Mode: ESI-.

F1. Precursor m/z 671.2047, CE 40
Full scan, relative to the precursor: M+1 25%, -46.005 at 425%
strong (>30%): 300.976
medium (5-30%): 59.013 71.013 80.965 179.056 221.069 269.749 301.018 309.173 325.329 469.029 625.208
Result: Ion formula C26H39O20-; adduct and structure open. Another ion of the same compound would help confirm this. Some main peaks are unassigned, so the spectrum may be mixed. Eluted at 1.4 min.

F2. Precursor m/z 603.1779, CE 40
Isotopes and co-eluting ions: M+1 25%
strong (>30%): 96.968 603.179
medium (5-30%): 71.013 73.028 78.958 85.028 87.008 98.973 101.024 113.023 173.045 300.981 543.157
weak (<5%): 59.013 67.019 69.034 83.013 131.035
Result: No confident formula. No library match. Eluted at 1.4 min.

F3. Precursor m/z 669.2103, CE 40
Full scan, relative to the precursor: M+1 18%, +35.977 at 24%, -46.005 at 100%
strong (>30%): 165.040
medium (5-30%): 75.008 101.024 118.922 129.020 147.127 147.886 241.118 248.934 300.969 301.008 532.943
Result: Candidate ion formulas, none certain: C24H37N4O18-, score 0.22. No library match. Eluted at 1.4 min.

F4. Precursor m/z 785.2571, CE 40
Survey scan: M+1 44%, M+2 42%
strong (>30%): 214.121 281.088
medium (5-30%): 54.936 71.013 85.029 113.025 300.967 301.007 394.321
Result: No confident formula. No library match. Eluted at 1.4 min.

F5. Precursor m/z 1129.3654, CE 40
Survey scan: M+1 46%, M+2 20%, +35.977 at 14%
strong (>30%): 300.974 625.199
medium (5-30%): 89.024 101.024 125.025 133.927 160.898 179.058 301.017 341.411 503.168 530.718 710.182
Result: No confident formula. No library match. Eluted at 1.4 min.

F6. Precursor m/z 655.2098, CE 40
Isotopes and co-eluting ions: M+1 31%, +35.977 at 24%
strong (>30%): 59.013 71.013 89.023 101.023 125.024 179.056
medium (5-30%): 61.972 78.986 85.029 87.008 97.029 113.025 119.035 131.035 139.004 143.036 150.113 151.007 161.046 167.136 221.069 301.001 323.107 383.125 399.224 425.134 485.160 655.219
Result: Ion formula probably C26H39O19-. Eluted at 1.4 min.
Peak assignments: 59.013: C2H3O2- | 71.013: C3H3O2- | 85.029: C4H5O2- | 87.008: C3H3O3- | 89.023: C3H5O3- | 97.029: C5H5O2- | 101.023: C4H5O3- | 113.025: C5H5O3- | 125.024: C6H5O3- | 179.056: C6H11O6- | 323.107: C23H15O2-

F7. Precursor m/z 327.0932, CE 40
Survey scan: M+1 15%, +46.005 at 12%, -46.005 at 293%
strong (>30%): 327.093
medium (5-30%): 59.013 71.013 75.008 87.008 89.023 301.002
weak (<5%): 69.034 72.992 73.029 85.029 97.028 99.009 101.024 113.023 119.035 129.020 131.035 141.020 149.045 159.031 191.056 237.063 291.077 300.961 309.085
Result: Candidate ion formulas, none certain: C12H15N4O7-, score 0.24. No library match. Eluted at 1.4 min.

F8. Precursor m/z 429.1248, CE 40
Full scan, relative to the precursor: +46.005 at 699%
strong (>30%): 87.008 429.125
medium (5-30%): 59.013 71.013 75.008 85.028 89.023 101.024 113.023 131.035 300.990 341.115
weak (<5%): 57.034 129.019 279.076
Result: Candidate ion formulas, none certain: C20H21N4O5S-, score 0.08. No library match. Eluted at 1.4 min.

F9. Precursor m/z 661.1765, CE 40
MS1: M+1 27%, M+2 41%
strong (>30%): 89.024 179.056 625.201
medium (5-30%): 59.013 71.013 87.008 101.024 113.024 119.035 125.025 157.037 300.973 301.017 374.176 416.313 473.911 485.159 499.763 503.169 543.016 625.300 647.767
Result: Ion formula probably C25H38ClO18-. Eluted at 1.4 min.
Peak assignments: 59.013: C2H3O2- | 71.013: C3H3O2- | 87.008: C3H3O3- | 89.024: C3H5O3- | 101.024: C4H5O3- | 113.024: C5H5O3- | 119.035: C4H7O4- | 179.056: C6H11O6- | 300.973: C11H6ClO8- | 301.017: C11H9O10-

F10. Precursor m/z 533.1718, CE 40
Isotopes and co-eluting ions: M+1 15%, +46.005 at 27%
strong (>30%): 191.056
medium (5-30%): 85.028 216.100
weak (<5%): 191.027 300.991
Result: Ion formula probably C19H33O17-. Eluted at 1.4 min.
Peak assignments: 85.028: C4H5O2- | 191.056: C7H11O6-

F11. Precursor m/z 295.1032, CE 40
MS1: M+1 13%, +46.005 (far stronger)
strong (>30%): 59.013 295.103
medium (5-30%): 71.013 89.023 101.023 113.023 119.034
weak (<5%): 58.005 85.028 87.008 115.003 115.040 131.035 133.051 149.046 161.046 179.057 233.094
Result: No confident formula. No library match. Eluted at 1.4 min.

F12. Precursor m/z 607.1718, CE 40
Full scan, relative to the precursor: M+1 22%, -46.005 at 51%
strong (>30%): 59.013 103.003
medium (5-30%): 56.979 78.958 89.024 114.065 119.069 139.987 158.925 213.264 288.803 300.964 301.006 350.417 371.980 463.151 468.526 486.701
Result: Ion formula probably C21H35O20-. Another ion of the same compound would help confirm this. Eluted at 1.4 min.
Peak assignments: 59.013: C2H3O2- | 89.024: C3H5O3- | 103.003: C3H3O4-

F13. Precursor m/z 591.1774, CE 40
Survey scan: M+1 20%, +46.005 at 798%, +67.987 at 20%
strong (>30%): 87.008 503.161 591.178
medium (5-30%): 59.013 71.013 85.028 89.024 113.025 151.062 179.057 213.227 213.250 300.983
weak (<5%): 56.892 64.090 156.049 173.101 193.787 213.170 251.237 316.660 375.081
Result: No confident formula. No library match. Eluted at 1.4 min.

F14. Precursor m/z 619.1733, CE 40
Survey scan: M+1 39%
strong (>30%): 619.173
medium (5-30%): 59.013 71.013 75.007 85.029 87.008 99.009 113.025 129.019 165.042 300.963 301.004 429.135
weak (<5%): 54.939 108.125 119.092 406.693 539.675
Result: No confident formula. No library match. Eluted at 1.4 min.

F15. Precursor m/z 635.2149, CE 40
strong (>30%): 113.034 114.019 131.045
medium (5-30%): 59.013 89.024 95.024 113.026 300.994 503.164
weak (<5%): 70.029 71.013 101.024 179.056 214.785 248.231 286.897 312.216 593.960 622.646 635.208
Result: No confident formula. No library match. Eluted at 1.4 min.

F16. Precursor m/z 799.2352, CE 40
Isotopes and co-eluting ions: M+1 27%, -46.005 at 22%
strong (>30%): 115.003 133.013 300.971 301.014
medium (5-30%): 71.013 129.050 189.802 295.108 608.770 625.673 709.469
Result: No confident formula. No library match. Eluted at 1.4 min.

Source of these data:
Sample origin: Triticum aestivum
Acquired on: Thermo Q Exactive HF-X Orbitrap
Extract: 80% methanol
Material: grain
Method: negative polarity, C18
Strain: Zhengmai 7698
This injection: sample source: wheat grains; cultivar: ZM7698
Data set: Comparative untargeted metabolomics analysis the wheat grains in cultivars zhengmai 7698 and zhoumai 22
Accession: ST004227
